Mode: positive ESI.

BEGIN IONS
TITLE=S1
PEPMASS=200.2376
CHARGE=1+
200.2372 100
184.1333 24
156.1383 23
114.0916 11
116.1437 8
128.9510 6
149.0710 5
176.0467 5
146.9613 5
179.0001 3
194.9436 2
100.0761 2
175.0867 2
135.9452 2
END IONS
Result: Ion formula probably C13H30N+. Retention 2.6 min.

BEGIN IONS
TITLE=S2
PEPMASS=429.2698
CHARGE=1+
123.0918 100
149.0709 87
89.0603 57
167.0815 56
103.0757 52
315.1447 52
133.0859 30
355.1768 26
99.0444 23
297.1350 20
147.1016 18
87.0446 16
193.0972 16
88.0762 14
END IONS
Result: Composition C19H41O10+; not identified further. A better scan would help confirm this. Some main peaks are unassigned, so the spectrum may be mixed. Retention 2.6 min.

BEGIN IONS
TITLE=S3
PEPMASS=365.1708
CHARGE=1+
259.1076 100 C14H15N2O3+
155.0702 95
213.1022 73 C13H13N2O+
365.1705 64 C18H25N2O6+ precursor
193.0972 41 C10H13N2O2+
175.0502 31 C9H7N2O2+
215.1180 26 C13H15N2O+
149.0710 26 C8H9N2O+
260.1109 18
111.0443 17 C6H7O2+
114.0916 16 C6H12NO+
303.1338 14 C16H19N2O4+ (loss of C2H6O2)
214.1058 13
158.1175 12 C8H16NO2+
END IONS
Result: C18H25N2O6+; most likely C18H24N2O6 as [M+H]+. No structure assigned. Retention 2.6 min.

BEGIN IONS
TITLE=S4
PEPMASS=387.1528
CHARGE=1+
387.1525 100 C18H24N2NaO6+ precursor
103.0757 17 C5H11O2+
155.0702 8
147.1016 7 C7H15O3+
135.0471 4
173.0807 3 C8H13O4+
114.0917 3 C6H12NO+
147.0472 3
158.1174 2 C8H16NO2+
89.0602 2 C4H9O2+
217.1105 2
133.0877 2 C6H13O3+
123.0934 1
111.0443 1 C6H7O2+
END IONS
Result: C18H24N2NaO6+; most likely C18H24N2O6 as [M+Na]+. No structure assigned. Another ion of the same compound would help confirm this. Retention 2.6 min.

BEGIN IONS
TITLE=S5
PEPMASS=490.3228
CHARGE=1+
103.0758 100 C5H11O2+ (*CCOCCOC)
89.0602 88 C4H9O2+
133.0860 59 C6H13O3+
147.1015 38 C7H15O3+ (*CCOCCOCCOC)
177.1121 17 C8H17O4+
473.2953 10 C21H45O11+ (loss of NH3)
87.0446 7 C4H7O2+
104.0791 6
90.0635 5
134.0894 4
117.0912 3
END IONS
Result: [M+NH4]+ of C21H44O11, probably COCCOCCOCCOCCOCCOCCOCCOCCOCCOCCO. Retention 2.6 min.
Ranked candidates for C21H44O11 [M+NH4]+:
COCCOCCOCCOCCOCCOCCOCCOCCOCCOCCO 75%
none of these 25%

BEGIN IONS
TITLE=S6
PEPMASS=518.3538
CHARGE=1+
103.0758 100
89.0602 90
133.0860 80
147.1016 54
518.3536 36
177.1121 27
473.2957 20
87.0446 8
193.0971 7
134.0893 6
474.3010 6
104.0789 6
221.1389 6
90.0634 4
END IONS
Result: Neutral losses: C2H7N to 473.2957. Low-mass fragments fit 89.0602 C4H9O2+, 87.0446 C4H7O2+. Often a marker: 89.0602 (polyethylene glycol unit); isomers are possible. Formula: undetermined. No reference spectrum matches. Retention 2.7 min.

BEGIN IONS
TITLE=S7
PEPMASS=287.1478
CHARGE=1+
287.1477 100 C13H20N4NaO2+ precursor
214.0586 89 C9H9N3NaO2+ (loss of C4H11N)
158.1175 38 C8H16NO2+
114.0916 22 C6H12NO+
215.0620 10
END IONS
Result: Ion formula probably C13H20N4NaO2+. Another ion of the same compound would help confirm this. Retention 2.7 min.

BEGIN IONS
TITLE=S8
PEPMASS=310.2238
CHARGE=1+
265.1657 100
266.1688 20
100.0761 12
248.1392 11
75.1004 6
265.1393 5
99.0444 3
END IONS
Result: Neutral losses: C2H7N to 265.1657. Candidate ion formulas, none certain: C14H32NO6+ (score 0.14, explains 44%). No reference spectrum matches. Retention 2.7 min.

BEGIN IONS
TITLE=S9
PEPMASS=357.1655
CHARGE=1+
123.0918 100 C7H11N2+
149.0709 53 C8H9N2O+
166.0974 25 C8H12N3O+
314.1607 13 C16H20N5O2+ (loss of HNCO)
192.0766 10 C9H10N3O2+
124.0953 9
271.1551 6 C15H19N4O+ (loss of C2H2N2O2)
150.0744 5
103.0757 5 C5H11O2+
167.1177 5 C9H15N2O+
106.0655 3
315.1631 3
108.0685 3
END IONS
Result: Ion formula probably C17H21N6O3+. Retention 2.7 min.

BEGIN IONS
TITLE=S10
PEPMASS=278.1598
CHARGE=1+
261.1331 100 C12H21O6+ (loss of NH3)
155.0702 65
173.0808 39 C8H13O4+
262.1364 17
111.0443 9 C6H7O2+
217.1069 8 C10H17O5+ (loss of C2H7NO)
156.0736 7
89.0602 4 C4H9O2+
174.0841 4
129.0547 3
END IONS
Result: [M+NH4]+ of C12H20O6; best candidate, uncertain: 1,4,7,10-tetraoxacyclohexadecane-11,16-dione, O=C1CCCCC(=O)OCCOCCOCCO1. Retention 2.7 min.
Ranked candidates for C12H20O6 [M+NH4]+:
1,4,7,10-tetraoxacyclohexadecane-11,16-dione, O=C1CCCCC(=O)OCCOCCOCCO1 61%
none of these 39%

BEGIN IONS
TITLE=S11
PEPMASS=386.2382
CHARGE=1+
103.0757 100 C5H11O2+
89.0602 53 C4H9O2+
219.0764 42
147.1015 36 C7H15O3+
133.0859 32 C6H13O3+
107.0706 26 C4H11O3+
341.2170 25 C15H33O8+ (loss of CH3NO)
140.1434 17
281.1133 16
123.0918 14
149.0709 12
386.2384 11 C16H36NO9+ precursor
193.0970 11
177.1124 9 C8H17O4+
END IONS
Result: Ion formula probably C16H36NO9+. Retention 2.7 min.
Ranked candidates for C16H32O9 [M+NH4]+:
COCCOCCOCCOCCOCCOCCOCCC(=O)O 10%
COCCOCCOCCOCCOCCOCCOCCOC=O 5%
none of these 85%

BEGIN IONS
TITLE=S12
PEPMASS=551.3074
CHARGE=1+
287.1476 100
214.0585 37
288.1502 16
114.0929 5 C6H12NO+
215.0617 3
END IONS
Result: C26H40N8NaO4+; most likely C13H20N4O2 as [2M+Na]+. No structure assigned. Likely class: Benzene and substituted derivatives. Another ion of the same compound would help confirm this. Retention 2.7 min.

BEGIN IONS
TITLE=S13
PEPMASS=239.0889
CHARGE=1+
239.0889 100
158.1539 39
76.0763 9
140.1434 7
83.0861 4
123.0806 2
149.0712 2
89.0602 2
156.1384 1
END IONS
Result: Composition C10H16NaO5+; not identified further. Another ion of the same compound would help confirm this. Retention 2.7 min.

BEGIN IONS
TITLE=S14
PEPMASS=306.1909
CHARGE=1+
261.1331 100 C12H21O6+ (loss of C2H7N)
173.0809 76 C8H13O4+
155.0724 63
140.1071 57
114.0916 51
207.0659 39
140.1435 34
111.0444 25 C6H7O2+
158.1176 24 C8H16NO2+
217.1082 20 C10H17O5+ (loss of C4H11NO)
306.1954 17 C14H28NO6+ precursor
149.0730 17
129.0562 14 C6H9O3+
123.0934 13
END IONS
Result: Ion formula probably C14H28NO6+. A better scan would help confirm this. Retention 2.7 min.

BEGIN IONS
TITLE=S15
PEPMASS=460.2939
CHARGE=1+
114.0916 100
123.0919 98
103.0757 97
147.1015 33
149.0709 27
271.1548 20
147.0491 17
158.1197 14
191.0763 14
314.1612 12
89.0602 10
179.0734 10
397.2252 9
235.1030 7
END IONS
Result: Low-mass fragments fit 123.0919 C7H11N2+, 89.0602 C4H9O2+. Formula: undetermined. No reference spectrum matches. Retention 2.7 min.

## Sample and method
Species: Homo sapiens
Acquired on: Q Exactive
Study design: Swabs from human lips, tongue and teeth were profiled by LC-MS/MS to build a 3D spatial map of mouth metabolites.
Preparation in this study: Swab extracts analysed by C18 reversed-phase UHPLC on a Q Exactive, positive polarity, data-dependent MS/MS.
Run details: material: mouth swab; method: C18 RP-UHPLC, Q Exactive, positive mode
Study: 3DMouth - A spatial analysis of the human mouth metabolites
